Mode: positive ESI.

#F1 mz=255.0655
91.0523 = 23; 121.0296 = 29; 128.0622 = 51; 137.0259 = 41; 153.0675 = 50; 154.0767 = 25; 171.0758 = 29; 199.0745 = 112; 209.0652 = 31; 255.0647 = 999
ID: C15H11O4+; most likely C15H10O4 as [M+H]+. No structure assigned. Retention 170 s.

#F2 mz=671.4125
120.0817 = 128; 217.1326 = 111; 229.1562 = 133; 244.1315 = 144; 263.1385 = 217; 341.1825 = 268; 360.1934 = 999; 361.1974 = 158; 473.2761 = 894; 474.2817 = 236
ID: C35H55N6O7+; most likely C35H54N6O7 as [M+H]+. No structure assigned. A better scan would help confirm this. Estimated probability 0.73. Retention 170 s.
Annotated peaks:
473.2761 C25H37N4O5+
263.1385 C14H19N2O3+
244.1315 C15H18NO2+
229.1562 C14H19N3+•
217.1326 C13H17N2O+
Chance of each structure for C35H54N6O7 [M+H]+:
CC(C)CC(NC(=O)C(Cc1ccccc1)NC(=O)C1CCCN1C(=O)C1CCCN1C(=O)C(NC(=O)C(N)C(C)C)C(C)C)C(=O)O, p=21%
something else, p=79%

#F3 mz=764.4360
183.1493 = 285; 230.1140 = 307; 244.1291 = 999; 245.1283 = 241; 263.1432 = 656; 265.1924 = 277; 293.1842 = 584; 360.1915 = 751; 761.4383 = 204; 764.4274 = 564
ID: Not annotated. Retention 176 s.

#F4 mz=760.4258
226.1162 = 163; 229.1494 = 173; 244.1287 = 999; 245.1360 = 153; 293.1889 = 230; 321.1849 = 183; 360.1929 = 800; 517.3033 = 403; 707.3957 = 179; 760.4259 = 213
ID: Not annotated. Retention 176 s.

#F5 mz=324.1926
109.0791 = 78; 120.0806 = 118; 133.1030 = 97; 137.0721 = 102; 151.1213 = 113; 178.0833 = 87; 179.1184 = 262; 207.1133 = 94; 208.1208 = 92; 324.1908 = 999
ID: Ion formula C16H26N3O4+; adduct and structure open. A better scan would help confirm this. Retention 177 s.

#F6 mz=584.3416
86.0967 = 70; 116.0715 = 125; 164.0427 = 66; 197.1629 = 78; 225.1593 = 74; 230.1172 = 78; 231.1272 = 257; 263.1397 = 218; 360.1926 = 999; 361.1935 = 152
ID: Tentative composition C31H46N5O6+. A better scan would help confirm this. Estimated probability 0.54. Retention 177 s.
Annotated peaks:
263.1397 C14H19N2O3+
230.1172 C14H16NO2+
225.1593 C12H21N2O2+
116.0715 C5H10NO2+
86.0967 C5H12N+

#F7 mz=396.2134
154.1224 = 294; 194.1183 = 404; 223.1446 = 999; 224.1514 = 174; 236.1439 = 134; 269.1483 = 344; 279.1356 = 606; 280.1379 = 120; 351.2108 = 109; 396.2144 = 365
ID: C19H30N3O6+; most likely C19H29N3O6 as [M+H]+. No structure assigned. Class: Carboxylic acids and derivatives. Estimated probability 0.74. Retention 177 s.
Annotated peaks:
396.2144 precursor
279.1356 C17H17N3O+•
269.1483 C13H21N2O4+
236.1439 C17H18N+
224.1514 C12H20N2O2+•
223.1446 C12H19N2O2+
194.1183 C11H16NO2+
154.1224 C9H16NO+

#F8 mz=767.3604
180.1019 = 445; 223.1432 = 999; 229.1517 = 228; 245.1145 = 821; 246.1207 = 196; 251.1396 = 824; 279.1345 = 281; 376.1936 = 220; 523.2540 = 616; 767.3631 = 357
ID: Tentative composition C38H51N6O11+. Estimated probability 0.65. Retention 178 s.
Annotated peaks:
767.3631 precursor
251.1396 C13H19N2O3+
245.1145 C11H13N6O+
223.1432 C12H19N2O2+
180.1019 C10H14NO2+

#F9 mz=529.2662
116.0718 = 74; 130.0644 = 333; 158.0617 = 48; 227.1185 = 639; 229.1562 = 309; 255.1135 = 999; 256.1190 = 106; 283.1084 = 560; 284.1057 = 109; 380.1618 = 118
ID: Tentative composition C27H37N4O7+. This ion alone may not settle the call. Estimated probability 0.88. Retention 179 s.
Annotated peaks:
284.1057 C20H14NO+
283.1084 C16H15N2O3+
255.1135 C15H15N2O2+
227.1185 C14H15N2O+
130.0644 C9H8N+

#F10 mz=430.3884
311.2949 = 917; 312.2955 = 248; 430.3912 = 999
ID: Ion formula C25H52NO4+; adduct and structure open. A better scan would help confirm this. Estimated probability 0.94. Retention 315 s.
Annotated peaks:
430.3912 precursor
311.2949 C20H39O2+
Chance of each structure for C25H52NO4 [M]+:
bis(2-hydroxyethyl)-methyl-(2-octadecanoyloxyethyl)azanium, CCCCCCCCCCCCCCCCCC(=O)OCC[N+](C)(CCO)CCO, p=32%
something else, p=68%

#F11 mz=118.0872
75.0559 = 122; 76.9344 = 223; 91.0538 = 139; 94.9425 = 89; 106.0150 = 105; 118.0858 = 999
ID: Tentative composition C5H12NO2+. A better scan would help confirm this. Retention 545 s.

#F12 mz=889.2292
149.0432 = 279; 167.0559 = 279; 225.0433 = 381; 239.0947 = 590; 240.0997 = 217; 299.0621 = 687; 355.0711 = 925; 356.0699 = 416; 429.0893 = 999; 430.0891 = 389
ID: Reads as siloxane background ion. Estimated probability 0.95. Retention 583 s.

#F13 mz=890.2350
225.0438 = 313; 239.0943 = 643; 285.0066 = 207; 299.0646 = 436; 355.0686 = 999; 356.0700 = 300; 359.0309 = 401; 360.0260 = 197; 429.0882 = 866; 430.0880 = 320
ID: Reads as siloxane background ion. Estimated probability 0.95. Retention 583 s.

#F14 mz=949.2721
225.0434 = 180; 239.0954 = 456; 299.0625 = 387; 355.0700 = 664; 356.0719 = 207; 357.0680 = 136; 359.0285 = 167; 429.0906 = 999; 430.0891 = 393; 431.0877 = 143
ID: Reads as siloxane background ion. Estimated probability 0.95. Retention 584 s.

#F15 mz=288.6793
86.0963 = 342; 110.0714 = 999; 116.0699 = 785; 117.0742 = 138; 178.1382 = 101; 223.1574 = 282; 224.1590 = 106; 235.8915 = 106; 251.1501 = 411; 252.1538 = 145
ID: Small ions: 86.0963 C5H12N+. Possible markers: 86.0963 (leucine or isoleucine immonium). Retention 600 s.

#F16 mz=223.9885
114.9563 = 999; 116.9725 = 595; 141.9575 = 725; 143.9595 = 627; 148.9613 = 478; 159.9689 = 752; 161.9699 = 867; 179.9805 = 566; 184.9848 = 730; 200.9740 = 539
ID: Reads as inorganic or metal-containing ion. Estimated probability 0.80. Retention 600 s.

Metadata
Organism listed for the study: Homo sapiens
Mass spectrometer: maXis
Preparation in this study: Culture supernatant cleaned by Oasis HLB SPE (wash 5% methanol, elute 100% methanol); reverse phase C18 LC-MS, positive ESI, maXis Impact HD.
This injection: medium: tryptic soy broth; method: C18 reverse phase, positive ESI, maXis Impact HD; material: culture supernatant; setting: anaerobic; strain: Clostridium sp. 7 2 43FAA; extract: SPE, 100% methanol elution
Project: HMP cultures full set
